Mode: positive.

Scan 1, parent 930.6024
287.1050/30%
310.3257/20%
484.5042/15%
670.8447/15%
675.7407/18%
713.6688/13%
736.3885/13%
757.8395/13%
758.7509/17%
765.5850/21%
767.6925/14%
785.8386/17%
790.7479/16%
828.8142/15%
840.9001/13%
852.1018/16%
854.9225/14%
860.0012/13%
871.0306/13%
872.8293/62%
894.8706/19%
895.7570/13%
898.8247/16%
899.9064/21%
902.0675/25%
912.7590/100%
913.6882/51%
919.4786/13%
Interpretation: Tentative composition C49H89NO13P+. This ion alone may not settle the call. Much of the strong signal is not assigned to this ion. Elutes at 3139 s.

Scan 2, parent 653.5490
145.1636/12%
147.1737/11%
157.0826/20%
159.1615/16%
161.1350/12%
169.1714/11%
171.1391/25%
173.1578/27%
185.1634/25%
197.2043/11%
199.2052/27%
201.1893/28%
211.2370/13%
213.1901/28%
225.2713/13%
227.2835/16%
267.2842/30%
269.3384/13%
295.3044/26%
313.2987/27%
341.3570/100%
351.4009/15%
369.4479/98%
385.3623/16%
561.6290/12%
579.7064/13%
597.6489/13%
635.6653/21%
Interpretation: Ion formula C43H73O4+; adduct and structure open. This scan alone may not settle the call. Elutes at 3142 s.

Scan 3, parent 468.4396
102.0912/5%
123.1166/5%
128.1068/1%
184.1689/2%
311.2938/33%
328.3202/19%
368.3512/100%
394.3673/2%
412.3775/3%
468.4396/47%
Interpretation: Tentatively CCCCCCCCCCCCCCCCCC(=O)OCCN1C(C)(C)CC(O)CC1(C)C or a related isomer (C29H57NO3, [M+H]+). Class: Fatty Acyls. Elutes at 3166 s.
Fragment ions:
  468.4396 precursor
  368.3512 C23H46NO2+
  328.3202 C20H42NO2+
  311.2938 C20H39O2+
  123.1166 C9H15+
  102.0912 C5H12NO+
Candidates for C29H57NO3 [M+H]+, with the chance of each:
  CCCCCCCCCCCCCCCCCC(=O)OCCN1C(C)(C)CC(O)CC1(C)C (40%)
  other (60%)

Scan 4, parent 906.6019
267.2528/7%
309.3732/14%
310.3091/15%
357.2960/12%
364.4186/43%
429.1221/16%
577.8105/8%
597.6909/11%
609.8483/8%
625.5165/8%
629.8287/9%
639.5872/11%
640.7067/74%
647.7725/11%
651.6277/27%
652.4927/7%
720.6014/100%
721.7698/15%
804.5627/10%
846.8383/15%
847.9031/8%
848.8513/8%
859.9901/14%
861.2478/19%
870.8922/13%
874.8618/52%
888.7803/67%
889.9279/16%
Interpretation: Tentative composition C47H89NO13P+. This ion alone may not settle the call. Much of the strong signal is not assigned to this ion. Elutes at 3180 s.

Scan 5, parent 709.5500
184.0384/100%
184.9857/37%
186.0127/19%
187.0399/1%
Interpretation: Tentatively the lipid PC 29:0 (C37H74NO8P, [M+NH4]+). This scan alone may not settle the call. Elutes at 3181 s.
Fragment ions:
  184.9857 C6H4NO4P+•
  184.0384 C11H6NO2+

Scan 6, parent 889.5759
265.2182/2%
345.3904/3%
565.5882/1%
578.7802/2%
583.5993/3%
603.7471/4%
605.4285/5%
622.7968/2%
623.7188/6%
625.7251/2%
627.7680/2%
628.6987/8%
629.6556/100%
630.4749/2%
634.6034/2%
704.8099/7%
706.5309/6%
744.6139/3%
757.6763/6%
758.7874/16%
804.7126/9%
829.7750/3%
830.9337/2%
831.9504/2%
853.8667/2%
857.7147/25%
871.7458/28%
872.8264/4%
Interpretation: Likely the lipid PI 38:3 (C47H85O13P, [M+H]+). This scan alone may not settle the call. Elutes at 3184 s.
Fragment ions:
  605.4285 C36H62O5P+

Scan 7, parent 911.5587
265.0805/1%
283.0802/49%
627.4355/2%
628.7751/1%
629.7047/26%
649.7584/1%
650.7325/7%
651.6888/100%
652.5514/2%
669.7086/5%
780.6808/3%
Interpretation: Tentative composition C47H85NaO13P+. This scan alone may not settle the call. Much of the strong signal is not assigned to this ion. Elutes at 3185 s.

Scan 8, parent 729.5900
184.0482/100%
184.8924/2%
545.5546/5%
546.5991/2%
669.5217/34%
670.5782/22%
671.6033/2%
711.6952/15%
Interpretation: Tentative composition C41H82N2O6P+. This scan alone may not settle the call. Elutes at 3187 s.

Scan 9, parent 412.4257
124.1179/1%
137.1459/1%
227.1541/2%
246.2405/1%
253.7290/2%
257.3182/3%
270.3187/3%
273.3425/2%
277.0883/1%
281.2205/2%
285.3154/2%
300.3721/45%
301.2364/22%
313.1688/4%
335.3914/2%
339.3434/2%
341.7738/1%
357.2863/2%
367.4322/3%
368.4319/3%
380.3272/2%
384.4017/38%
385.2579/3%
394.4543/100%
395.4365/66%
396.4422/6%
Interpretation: Tentative composition C25H54N3O+. This scan alone may not settle the call. Much of the strong signal is not assigned to this ion. Elutes at 3198 s.

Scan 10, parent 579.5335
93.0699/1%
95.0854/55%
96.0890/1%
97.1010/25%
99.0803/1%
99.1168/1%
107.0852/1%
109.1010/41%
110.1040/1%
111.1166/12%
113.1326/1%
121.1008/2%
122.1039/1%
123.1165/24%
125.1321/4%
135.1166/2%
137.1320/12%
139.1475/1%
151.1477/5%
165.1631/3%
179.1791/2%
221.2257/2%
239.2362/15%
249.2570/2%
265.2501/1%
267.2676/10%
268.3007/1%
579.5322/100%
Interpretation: Tentative composition C37H71O4+. Elutes at 3221 s.
Fragment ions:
  579.5322 precursor
  267.2676 C18H35O+
  249.2570 C18H33+
  239.2362 C16H31O+
  221.2257 C16H29+
  165.1631 C12H21+
  151.1477 C11H19+
  137.1320 C10H17+
  125.1321 C9H17+
  123.1165 C9H15+
  111.1166 C8H15+
  109.1010 C8H13+
  97.1010 C7H13+
  95.0854 C7H11+

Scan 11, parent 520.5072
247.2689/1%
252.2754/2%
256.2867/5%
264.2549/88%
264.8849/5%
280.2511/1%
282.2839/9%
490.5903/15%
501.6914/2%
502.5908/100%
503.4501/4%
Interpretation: Tentative composition C34H66NO2+. This scan alone may not settle the call. Much of the strong signal is not assigned to this ion. Elutes at 3230 s.

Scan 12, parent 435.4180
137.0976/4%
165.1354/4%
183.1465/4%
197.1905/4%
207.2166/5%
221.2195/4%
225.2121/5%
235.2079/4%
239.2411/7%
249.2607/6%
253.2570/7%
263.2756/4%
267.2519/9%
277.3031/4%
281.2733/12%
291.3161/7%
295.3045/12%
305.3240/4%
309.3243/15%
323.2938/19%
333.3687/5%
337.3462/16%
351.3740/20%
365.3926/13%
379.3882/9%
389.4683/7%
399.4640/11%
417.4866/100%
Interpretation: Ion formula C29H55O2+; adduct and structure open. This scan alone may not settle the call. Much of the strong signal is not assigned to this ion. Elutes at 3231 s.

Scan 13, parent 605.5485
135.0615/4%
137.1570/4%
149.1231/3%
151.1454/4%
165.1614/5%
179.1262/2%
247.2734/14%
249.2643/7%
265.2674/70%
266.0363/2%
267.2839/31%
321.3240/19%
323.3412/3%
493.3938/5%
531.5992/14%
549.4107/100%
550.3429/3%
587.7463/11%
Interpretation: Tentative composition C39H73O4+. This scan alone may not settle the call. Elutes at 3248 s.

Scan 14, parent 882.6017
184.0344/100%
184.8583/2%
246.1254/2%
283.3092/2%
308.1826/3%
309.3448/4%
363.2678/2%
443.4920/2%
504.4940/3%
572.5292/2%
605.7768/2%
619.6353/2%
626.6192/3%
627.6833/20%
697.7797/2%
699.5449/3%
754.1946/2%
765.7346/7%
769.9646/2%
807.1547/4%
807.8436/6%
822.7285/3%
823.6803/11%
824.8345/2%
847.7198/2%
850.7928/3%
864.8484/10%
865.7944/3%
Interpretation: Tentative composition C52H85NO8P+. This scan alone may not settle the call. Elutes at 3249 s.

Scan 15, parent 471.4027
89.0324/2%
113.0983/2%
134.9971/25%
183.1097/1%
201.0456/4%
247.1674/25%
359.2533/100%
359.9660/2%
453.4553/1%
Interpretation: Tentative composition C28H55O5+. This scan alone may not settle the call. Much of the strong signal is not assigned to this ion. Elutes at 3267 s.

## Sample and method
Species: Homo sapiens
Acquired on: LTQ Orbitrap Velos
This injection: method: lipidomics LC-MS/MS, HSST3 column, positive mode; treatment: icMERS-CoV infection; time: 24 h; material: primary lung fibroblasts
Study: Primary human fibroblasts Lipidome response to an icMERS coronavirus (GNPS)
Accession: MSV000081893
